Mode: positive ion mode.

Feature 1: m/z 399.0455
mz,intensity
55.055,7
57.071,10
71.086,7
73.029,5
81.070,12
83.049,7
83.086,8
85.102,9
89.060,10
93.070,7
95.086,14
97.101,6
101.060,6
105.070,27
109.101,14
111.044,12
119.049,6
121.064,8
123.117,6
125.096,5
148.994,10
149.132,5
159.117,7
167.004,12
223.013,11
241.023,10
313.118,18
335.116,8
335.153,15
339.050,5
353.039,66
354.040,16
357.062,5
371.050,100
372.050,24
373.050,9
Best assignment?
Precursor loses C6H8O6 to 223.013. Fragments with one fitting formula: 159.117 C12H15+, 125.096 C8H13O+, 123.117 C9H15+, 121.064 C8H9O+, 111.044 C6H7O2+, 109.101 C8H13+, 105.070 C8H9+, 101.060 C5H9O2+, 97.101 C7H13+, 95.086 C7H11+, 93.070 C7H9+, 89.060 C4H9O2+, 85.102 C6H13+, 83.086 C6H11+, 83.049 C5H7O+, 81.070 C6H9+, 73.029 C3H5O2+, 71.086 C5H11+, 55.055 C4H7+. Retention time: 45.1 min.

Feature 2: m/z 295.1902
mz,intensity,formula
57.071,52,C4H9+
67.055,21,C5H7+
69.070,38,C5H9+
71.086,20,C5H11+
81.070,41,C6H9+
83.049,20,C5H7O+
83.086,18,C6H11+
84.960,16,
89.060,22,
91.054,16,C7H7+
95.086,44,C7H11+
98.984,20,
105.070,15,C8H9+ (loss of C9H18O4)
107.086,21,C8H11+ (loss of C9H16O4)
109.101,32,C8H13+ (loss of C9H14O4)
111.044,16,C6H7O2+ (loss of C11H20O2)
121.101,29,C9H13+ (loss of C8H14O4)
123.117,23,C9H15+ (loss of C8H12O4)
133.064,24,C9H9O+ (loss of C8H18O3)
135.080,27,C9H11O+ (loss of C8H16O3)
135.117,20,C10H15+ (loss of C7H12O4)
137.060,100,C8H9O2+ (loss of C9H18O2)
151.111,15,C10H15O+ (loss of C7H12O3)
157.065,29,C11H9O+ (loss of C6H18O3)
165.036,15,
195.091,23,
204.932,15,
214.917,37,
232.928,99,
250.098,21,
250.938,40,
253.158,26,
265.122,78,
277.216,18,
283.029,15,
293.210,19,
Identity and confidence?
C17H27O4+; most likely C17H26O4 as [M+H]+. No structure assigned. Retention time: 45.0 min.
Candidates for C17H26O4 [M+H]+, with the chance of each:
6-Gingerol, CCCCCC(O)CC(=O)CCc1ccc(O)c(OC)c1 0.07
Nordihydrocapsiate, COc1cc(COC(=O)CCCCCC(C)C)ccc1O 0.05
not listed 0.88

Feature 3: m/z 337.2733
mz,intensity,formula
55.055,39,C4H7+
57.034,29,C3H5O+
57.071,38,C4H9+
67.055,85,C5H7+
69.070,72,C5H9+
71.086,36,C5H11+
79.054,18,C6H7+
81.070,100,C6H9+
83.086,50,C6H11+
84.960,14,
85.065,13,C5H9O+
85.102,18,C6H13+
88.022,71,
89.060,83,
91.054,14,C7H7+
93.070,29,C7H9+
95.086,86,C7H11+
97.065,14,C6H9O+
97.102,41,C7H13+
107.086,25,C8H11+
109.101,55,C8H13+
119.049,50,C8H7O+
119.085,17,C9H11+
119.994,16,
121.101,25,C9H13+
123.117,26,C9H15+
133.086,26,
133.101,18,C10H13+
135.117,26,C10H15+
147.116,13,C11H15+ (loss of C10H22O3)
149.132,18,C11H17+ (loss of C10H20O3)
212.118,15,
232.927,14,
299.062,60,
300.061,15,
337.273,22,precursor
What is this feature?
Probably MG 18:2, C21H38O4, as [M+H-H2O]+. Retention time: 45.1 min.

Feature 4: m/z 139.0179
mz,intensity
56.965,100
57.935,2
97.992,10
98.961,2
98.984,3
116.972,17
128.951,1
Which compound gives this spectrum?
Likely inorganic or metal-containing ion. Retention time: 45.1 min.

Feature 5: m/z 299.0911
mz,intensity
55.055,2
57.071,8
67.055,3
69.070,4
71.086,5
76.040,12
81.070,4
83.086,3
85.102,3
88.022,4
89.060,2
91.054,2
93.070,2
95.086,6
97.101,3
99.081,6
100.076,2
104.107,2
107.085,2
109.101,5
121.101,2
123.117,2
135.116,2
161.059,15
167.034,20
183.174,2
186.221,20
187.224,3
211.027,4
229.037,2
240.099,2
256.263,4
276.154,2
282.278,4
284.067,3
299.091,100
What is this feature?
Ion formula probably C17H15O5+. This spectrum alone may not be enough to confirm it. Retention time: 45.0 min.

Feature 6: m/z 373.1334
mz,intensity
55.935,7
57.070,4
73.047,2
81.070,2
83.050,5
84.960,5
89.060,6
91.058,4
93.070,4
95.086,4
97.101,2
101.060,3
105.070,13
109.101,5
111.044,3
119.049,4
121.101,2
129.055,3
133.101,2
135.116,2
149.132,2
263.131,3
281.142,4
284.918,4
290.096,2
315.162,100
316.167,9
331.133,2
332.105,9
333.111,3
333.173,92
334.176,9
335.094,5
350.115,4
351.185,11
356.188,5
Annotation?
Fragments with one fitting formula: 105.070 C8H9+, 89.060 C4H9O2+. Retention time: 45.1 min.

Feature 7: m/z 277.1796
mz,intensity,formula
55.055,5,C4H7+
57.071,16,C4H9+
67.055,11,C5H7+
69.070,8,C5H9+
71.086,7,C5H11+
79.055,16,C6H7+ (loss of C11H18O3)
81.070,20,C6H9+ (loss of C11H16O3)
83.086,7,C6H11+ (loss of C11H14O3)
89.060,11,
93.070,30,C7H9+ (loss of C10H16O3)
95.086,17,C7H11+ (loss of C10H14O3)
105.070,5,C8H9+ (loss of C9H16O3)
107.086,20,C8H11+ (loss of C9H14O3)
109.101,7,C8H13+ (loss of C9H12O3)
111.044,15,C6H7O2+ (loss of C11H18O)
119.086,6,C9H11+ (loss of C8H14O3)
121.101,29,C9H13+ (loss of C8H12O3)
133.101,7,C10H13+ (loss of C7H12O3)
135.117,36,C10H15+ (loss of C7H10O3)
137.060,100,C8H9O2+ (loss of C9H16O)
138.063,8,
147.117,8,C11H15+ (loss of C6H10O3)
149.023,40,C8H5O3+ (loss of C9H20)
149.096,5,C10H13O+ (loss of C7H12O2)
149.132,16,C11H17+ (loss of C6H8O3)
161.096,5,C11H13O+ (loss of C6H12O2)
161.132,4,
163.111,4,C11H15O+ (loss of C6H10O2)
175.112,5,C12H15O+ (loss of C5H10O2)
179.106,9,C11H15O2+ (loss of C6H10O)
203.179,4,C15H23+ (loss of C2H2O3)
219.174,11,C15H23O+ (loss of C2H2O2)
231.174,5,C16H23O+ (loss of CH2O2)
235.169,76,C15H23O2+ (loss of C2H2O)
236.172,16,
263.164,5,C16H23O3+ (loss of CH2)
Identity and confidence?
C17H25O3+; most likely C17H24O3 as [M+H]+. No structure assigned. Retention time: 45.1 min.

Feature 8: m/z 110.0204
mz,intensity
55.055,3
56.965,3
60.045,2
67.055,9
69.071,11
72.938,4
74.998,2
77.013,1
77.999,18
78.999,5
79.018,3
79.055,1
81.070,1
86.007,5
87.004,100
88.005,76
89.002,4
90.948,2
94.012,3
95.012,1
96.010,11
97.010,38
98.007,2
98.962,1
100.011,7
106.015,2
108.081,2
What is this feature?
Reads as magnesium adduct ion (MgC2H4N3O+). Retention time: 45.1 min.

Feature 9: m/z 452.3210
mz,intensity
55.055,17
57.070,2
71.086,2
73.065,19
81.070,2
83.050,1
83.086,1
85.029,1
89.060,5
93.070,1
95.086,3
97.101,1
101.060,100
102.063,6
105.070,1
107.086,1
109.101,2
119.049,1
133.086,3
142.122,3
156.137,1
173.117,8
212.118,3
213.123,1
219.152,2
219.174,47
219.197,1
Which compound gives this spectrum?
Tentative formulas, best first: C22H46NO8+ (score 0.72, explains 73%). If right, neutral C22H42O8, [M+NH4]+. Under C22H46NO8+: fragment formulas: 219.174 C15H23O+, 173.117 C9H17O3+, 101.060 C5H9O2+, 89.060 C4H9O2+, 73.065 C4H9O+, 55.055 C4H7+. Retention time: 45.0 min.

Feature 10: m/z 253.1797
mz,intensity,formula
57.071,35,C4H9+ (loss of C11H16O3)
67.055,3,
69.070,3,
71.086,2,
81.070,5,C6H9+ (loss of C9H16O3)
83.086,4,
94.065,5,
95.049,3,
95.086,6,C7H11+ (loss of C8H14O3)
97.029,5,C5H5O2+ (loss of C10H20O)
98.984,29,
99.044,3,
105.070,2,
109.101,6,C8H13+ (loss of C7H12O3)
118.065,14,
119.050,5,C8H7O+ (loss of C7H18O2)
119.060,6,
121.101,3,
123.044,6,C7H7O2+ (loss of C8H18O)
123.117,3,
136.076,4,
137.096,4,
141.054,59,C7H9O3+ (loss of C8H16)
142.058,5,
165.091,2,
179.106,18,C11H15O2+ (loss of C4H10O)
180.109,2,
193.159,3,
195.091,7,
197.117,100,C11H17O3+ (loss of C4H8)
198.120,14,
212.118,22,
221.154,5,C14H21O2+ (loss of CH4O)
239.164,4,
251.163,9,
253.181,4,precursor
What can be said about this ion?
C15H25O3+; most likely C15H24O3 as [M+H]+. No structure assigned. Retention time: 45.2 min.

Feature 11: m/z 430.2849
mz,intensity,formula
94.065,2,
119.060,1,
203.143,1,
212.118,71,C13H14N3+
213.121,11,
219.174,100,C15H23O+
220.177,17,
430.285,5,precursor
What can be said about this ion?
Ion formula probably C28H36N3O+. Retention time: 45.1 min.
Candidates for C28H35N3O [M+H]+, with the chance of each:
CC(C)(C)c1cc(CNC(=Nc2ccccc2)Nc2ccccc2)cc(C(C)(C)C)c1O (in silico) 0.13
not listed 0.87

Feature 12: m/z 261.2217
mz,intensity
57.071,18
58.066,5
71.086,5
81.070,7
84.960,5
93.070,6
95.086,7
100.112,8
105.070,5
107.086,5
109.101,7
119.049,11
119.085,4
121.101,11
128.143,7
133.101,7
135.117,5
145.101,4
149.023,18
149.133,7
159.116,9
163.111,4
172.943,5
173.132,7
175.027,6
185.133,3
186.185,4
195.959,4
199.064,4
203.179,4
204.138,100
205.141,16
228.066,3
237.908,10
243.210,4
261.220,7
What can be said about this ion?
Ion formula C18H29O+; adduct and structure open. Some main peaks are unassigned, so the spectrum may be mixed. Retention time: 45.1 min.

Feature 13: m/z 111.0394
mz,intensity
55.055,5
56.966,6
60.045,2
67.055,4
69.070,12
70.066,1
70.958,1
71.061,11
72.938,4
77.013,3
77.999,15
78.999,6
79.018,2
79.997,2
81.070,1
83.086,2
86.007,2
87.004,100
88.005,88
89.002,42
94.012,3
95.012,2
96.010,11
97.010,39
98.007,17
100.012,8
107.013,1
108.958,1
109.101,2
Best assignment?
Unknown. Retention time: 45.1 min.

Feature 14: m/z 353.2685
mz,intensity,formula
57.071,18,C4H9+
67.055,64,C5H7+
69.070,17,C5H9+
79.055,30,C6H7+
81.070,100,C6H9+
83.050,26,C5H7O+
83.086,14,C6H11+
91.054,14,C7H7+
93.070,57,C7H9+
95.086,90,C7H11+
105.070,23,C8H9+
107.086,61,C8H11+
109.101,63,C8H13+
119.049,16,C8H7O+
119.086,24,C9H11+
121.101,70,C9H13+
123.117,29,C9H15+
131.085,26,C10H11+
133.101,27,C10H13+
135.117,62,C10H15+
137.132,15,C10H17+
145.101,26,C11H13+
147.117,31,C11H15+
149.132,52,C11H17+
157.065,27,C11H9O+ (loss of C10H28O3)
159.117,32,C12H15+ (loss of C9H22O4)
161.133,24,C12H17+ (loss of C9H20O4)
163.148,31,C12H19+ (loss of C9H18O4)
173.132,38,C13H17+ (loss of C8H20O4)
187.148,24,C14H19+ (loss of C7H18O4)
219.174,88,C15H23O+ (loss of C6H14O3)
234.185,42,
243.210,33,C18H27+ (loss of C3H10O4)
253.158,59,
261.221,86,C18H29O+ (loss of C3H8O3)
262.224,21,
Annotation?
A weak lead: MG 18:3, C21H36O4, [M+H]+. Retention time: 45.1 min.

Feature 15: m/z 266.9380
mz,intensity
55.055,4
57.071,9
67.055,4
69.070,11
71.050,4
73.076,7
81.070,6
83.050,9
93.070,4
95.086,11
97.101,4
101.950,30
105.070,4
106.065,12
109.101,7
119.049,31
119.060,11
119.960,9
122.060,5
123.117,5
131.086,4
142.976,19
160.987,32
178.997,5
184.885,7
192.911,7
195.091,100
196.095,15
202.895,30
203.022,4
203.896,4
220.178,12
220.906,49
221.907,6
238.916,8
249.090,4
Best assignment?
Not annotated. Retention time: 45.1 min.

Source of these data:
Sample origin: Nelumbo nucifera
Acquired on: Q Exactive
Study design: Lotus leaf (Nelumbinis Folium) was analysed by LC-MS/MS for a GNPS molecular networking workshop.
Method: Q Exactive
Material: leaf
Study: Workshop molecular network
Keywords: Lotus leaf (Nelumbinis Folium), GNPS
